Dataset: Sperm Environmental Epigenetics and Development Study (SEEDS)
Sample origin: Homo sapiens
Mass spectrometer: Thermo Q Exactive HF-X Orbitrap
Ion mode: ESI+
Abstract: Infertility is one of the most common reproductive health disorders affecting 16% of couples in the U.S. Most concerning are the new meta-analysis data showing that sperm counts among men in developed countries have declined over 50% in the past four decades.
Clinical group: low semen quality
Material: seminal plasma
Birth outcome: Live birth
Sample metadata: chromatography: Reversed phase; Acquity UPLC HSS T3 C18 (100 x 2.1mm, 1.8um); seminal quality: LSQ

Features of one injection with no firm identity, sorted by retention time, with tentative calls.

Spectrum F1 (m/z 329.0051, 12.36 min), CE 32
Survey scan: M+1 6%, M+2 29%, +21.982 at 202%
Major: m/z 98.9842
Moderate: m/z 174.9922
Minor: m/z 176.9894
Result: Tentative composition C9H19Cl3O4P+. The selected precursor is its M+2 isotope peak.

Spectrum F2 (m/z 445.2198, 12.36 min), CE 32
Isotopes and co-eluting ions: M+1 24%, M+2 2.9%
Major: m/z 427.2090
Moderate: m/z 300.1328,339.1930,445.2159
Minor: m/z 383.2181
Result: Tentative composition C23H34NaO7+.

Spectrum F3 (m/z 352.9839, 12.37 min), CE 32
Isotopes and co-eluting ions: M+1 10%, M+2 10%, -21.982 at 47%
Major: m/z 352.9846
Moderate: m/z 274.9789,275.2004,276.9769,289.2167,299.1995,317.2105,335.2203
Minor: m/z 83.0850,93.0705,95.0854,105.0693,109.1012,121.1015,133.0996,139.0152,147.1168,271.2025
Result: Likely inorganic or metal-containing ion. This scan alone may not settle the call.

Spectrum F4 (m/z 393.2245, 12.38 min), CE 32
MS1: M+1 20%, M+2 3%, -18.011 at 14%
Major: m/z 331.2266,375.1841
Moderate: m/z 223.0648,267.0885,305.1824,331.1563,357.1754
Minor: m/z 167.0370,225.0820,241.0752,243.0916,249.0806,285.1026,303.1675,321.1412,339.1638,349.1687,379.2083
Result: Tentative composition C20H34NaO6+. This scan alone may not settle the call.

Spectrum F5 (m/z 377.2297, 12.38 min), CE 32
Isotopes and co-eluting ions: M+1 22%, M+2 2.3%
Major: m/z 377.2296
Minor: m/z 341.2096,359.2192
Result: Tentatively dinoprost, CCCCCC(O)C=CC1C(O)CC(O)C1CC=CCCCC(=O)O (C20H34O5, [M+Na]+). Class: Fatty Acyls.
Ranked candidates for C20H34O5 [M+Na]+: dinoprost, CCCCCC(O)C=CC1C(O)CC(O)C1CC=CCCCC(=O)O: 68%; 5-F2c-IsoP, CCCCCC=CCC1C(O)CC(O)C1C=CC(O)CCCC(=O)O: 5%; CCCCCC1C(=O)CC(O)C1C=CC(O)CCCCCCC(=O)O: 4%; CCC(O)C=CC1C(O)CC(O)C1CC=CCCCCCCC(=O)O: 4%; something else: 19%

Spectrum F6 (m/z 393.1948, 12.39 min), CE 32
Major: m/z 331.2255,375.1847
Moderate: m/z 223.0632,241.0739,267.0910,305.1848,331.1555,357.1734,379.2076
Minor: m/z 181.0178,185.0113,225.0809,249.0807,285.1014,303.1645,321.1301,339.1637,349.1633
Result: Precursor loses H2O to 375.1847. The spectrum may be mixed.

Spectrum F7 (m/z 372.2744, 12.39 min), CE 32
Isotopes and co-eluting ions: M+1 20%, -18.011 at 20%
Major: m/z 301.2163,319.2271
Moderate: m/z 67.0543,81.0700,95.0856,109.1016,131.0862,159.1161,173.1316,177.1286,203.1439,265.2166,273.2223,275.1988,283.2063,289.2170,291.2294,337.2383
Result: C20H38NO5+; most likely C20H34O5 as [M+NH4]+. No structure assigned. Class: Fatty Acyls.
Ranked candidates for C20H34O5 [M+NH4]+: alprostadil, CCCCCC(O)C=CC1C(O)CC(=O)C1CCCCCCC(=O)O: 30%; CCCCCC1C(=O)CC(O)C1C=CC(O)CCCCCCC(=O)O: 6%; Prostaglandin H1, CCCCCC(O)C=CC1C2CC(OO2)C1CCCCCCC(=O)O: 5%; CCCCCC(O)C=CC1CC(O)C(=O)C1CCCCCCC(=O)O: 5%; something else: 54%

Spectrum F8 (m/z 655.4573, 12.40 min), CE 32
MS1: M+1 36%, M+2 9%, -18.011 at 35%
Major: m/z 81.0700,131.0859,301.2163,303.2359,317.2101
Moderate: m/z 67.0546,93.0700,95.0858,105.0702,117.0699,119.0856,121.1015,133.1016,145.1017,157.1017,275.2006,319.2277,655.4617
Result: Tentative composition C40H63O7+. This scan alone may not settle the call.

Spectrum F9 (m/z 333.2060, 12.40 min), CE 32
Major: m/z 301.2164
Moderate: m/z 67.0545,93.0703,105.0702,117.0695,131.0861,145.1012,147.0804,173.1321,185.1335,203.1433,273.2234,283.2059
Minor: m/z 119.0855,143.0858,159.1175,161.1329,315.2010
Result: The ion is C20H29O4+. The spectrum may be mixed.

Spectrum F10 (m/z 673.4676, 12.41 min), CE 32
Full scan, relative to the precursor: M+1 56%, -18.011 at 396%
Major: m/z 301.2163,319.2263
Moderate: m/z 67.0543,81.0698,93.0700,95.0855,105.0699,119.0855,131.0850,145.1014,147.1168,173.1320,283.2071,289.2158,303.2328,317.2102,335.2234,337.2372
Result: Tentative composition C40H65O8+.

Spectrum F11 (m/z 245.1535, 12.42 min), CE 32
Major: m/z 129.0701,131.0857,147.0804,245.1515
Moderate: m/z 91.0544,93.0701,105.0700,117.0702,119.0856,133.1014,143.0855,145.1014,147.1168,161.1325,175.1482,185.1327,209.1329,227.1408
Result: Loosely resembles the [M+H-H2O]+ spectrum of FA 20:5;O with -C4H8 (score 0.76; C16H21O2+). Precursor loses 2 H2O to 209.1329. By mass alone: 147.1168 C11H15+, 131.0857 C10H11+, 129.0701 C10H9+, 117.0702 C9H9+, 105.0700 C8H9+. The spectrum may be mixed.

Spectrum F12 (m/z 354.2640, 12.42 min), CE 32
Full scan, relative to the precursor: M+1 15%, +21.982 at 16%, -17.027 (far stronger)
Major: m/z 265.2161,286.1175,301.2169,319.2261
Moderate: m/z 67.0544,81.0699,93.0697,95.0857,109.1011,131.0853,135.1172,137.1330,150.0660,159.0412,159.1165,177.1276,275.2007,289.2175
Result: The ion is C20H36NO4+.

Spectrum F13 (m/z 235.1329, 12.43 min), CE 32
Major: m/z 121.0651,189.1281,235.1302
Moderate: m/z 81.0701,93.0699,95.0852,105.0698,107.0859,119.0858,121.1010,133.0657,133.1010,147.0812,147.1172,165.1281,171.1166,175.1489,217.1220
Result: Ranked ion formulas (unconfirmed): C14H19O3+ 0.97. Precursor loses H2O to 217.1220, CH2O2 to 189.1281, CH2O2 + H2O to 171.1166. By mass alone: 165.1281 C11H17O+, 121.1010 C9H13+, 121.0651 C8H9O+, 119.0858 C9H11+, 107.0859 C8H11+. The spectrum may be mixed.

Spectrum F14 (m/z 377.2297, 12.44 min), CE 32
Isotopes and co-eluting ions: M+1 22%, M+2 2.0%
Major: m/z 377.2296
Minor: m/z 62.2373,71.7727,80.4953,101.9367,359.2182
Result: The ion is C20H34NaO5+. This scan alone may not settle the call.

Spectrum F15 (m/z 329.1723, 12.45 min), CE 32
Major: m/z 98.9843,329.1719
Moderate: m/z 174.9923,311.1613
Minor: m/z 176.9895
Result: Ranked ion formulas (unconfirmed): C13H30O7P+ 0.68; C18H26NaO4+ 0.13. If right, neutral C13H29O7P, [M+H]+. The spectrum may be mixed.

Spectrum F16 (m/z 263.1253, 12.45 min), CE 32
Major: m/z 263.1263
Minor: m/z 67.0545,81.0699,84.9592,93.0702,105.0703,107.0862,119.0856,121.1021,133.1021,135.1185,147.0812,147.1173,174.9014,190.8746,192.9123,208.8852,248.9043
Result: Likely inorganic or metal-containing ion. This scan alone may not settle the call. The spectrum may be mixed.

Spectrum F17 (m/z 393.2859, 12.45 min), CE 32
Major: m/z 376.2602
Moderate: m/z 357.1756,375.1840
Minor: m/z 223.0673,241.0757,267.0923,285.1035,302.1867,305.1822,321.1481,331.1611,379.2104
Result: Tentatively CC(C)(C)C(=O)Nc1cc(NC(=O)C(C)(C)C)cc(NC(=O)C(C)(C)C)c1 (C21H33N3O3, [M+NH4]+). Class: Benzene and substituted derivatives. This scan alone may not settle the call. The spectrum may be mixed.
Ranked candidates for C21H33N3O3 [M+NH4]+: CC(C)(C)C(=O)Nc1cc(NC(=O)C(C)(C)C)cc(NC(=O)C(C)(C)C)c1: 61%; N-[3,5-bis(2-methylbutanoylamino)phenyl]-2-methylbutanamide, CCC(C)C(=O)Nc1cc(NC(=O)C(C)CC)cc(NC(=O)C(C)CC)c1: 4%; something else: 35%

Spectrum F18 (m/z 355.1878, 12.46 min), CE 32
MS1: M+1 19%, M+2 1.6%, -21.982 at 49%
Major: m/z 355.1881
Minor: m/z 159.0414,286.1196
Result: Tentative composition C20H28NaO4+. This scan alone may not settle the call.

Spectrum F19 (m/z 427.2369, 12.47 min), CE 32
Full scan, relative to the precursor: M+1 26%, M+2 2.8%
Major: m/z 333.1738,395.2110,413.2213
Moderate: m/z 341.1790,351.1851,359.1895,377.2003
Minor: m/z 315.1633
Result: Ranked ion formulas (unconfirmed): C19H41O6P2+ 0.60; C20H35N4O4S+ 0.16. If right, neutral C19H40O6P2, [M+H]+. Precursor loses CH4O to 395.2110.

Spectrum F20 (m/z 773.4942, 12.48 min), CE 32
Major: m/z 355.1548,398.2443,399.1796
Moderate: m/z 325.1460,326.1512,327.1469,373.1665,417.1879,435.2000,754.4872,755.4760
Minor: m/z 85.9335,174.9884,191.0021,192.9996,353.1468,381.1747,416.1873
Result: Tentatively CC(C)(C)C(=O)Nc1cc(NC(=O)C(C)(C)C)cc(NC(=O)C(C)(C)C)c1 (C21H33N3O3, [2M+Na]+). Another ion of the same compound would help confirm this.

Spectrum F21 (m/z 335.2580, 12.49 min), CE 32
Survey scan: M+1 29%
Major: m/z 303.2318,335.2610
Moderate: m/z 69.0700,105.0700,119.0856,131.0856,133.1014,285.2216,299.2004,317.2048
Minor: m/z 67.0544,81.0700,91.0542,93.0702,95.0858,145.1014,147.1173,187.1496
Result: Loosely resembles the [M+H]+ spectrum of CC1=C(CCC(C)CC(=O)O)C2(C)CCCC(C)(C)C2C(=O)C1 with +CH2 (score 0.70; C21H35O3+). Ranked ion formulas (unconfirmed): C21H35O3+ 0.63. Precursor loses CH4O to 303.2318. By mass alone: 133.1014 C10H13+, 131.0856 C10H11+, 119.0856 C9H11+, 105.0700 C8H9+, 69.0700 C5H9+.

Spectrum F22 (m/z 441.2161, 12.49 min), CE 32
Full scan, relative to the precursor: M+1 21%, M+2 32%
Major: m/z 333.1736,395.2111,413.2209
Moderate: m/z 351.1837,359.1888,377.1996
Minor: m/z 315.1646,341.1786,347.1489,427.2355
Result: Ranked ion formulas (unconfirmed): C22H34ClN2O5+ 0.17. Precursor loses CO to 413.2209, CH2O2 to 395.2111, CH2O2 + H2O to 377.1996.

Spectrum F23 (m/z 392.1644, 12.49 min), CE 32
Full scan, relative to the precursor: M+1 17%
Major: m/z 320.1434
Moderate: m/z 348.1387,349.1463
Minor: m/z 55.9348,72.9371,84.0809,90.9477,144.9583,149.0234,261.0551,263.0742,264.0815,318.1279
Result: Ranked ion formulas (unconfirmed): C19H26N3O4S+ 0.23. By mass alone: 84.0809 C5H10N+.

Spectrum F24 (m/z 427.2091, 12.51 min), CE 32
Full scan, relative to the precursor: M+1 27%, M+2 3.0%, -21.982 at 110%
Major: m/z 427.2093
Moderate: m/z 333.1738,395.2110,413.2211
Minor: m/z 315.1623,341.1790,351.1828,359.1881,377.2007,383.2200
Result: Tentative composition C23H32NaO6+. This scan alone may not settle the call.

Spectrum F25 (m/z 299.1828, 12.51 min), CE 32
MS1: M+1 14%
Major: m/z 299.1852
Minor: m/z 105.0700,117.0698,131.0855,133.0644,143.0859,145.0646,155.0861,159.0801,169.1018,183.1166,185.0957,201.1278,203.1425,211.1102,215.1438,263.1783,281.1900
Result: By mass alone: 169.1018 C13H13+, 155.0861 C12H11+, 143.0859 C11H11+, 131.0855 C10H11+, 105.0700 C8H9+.
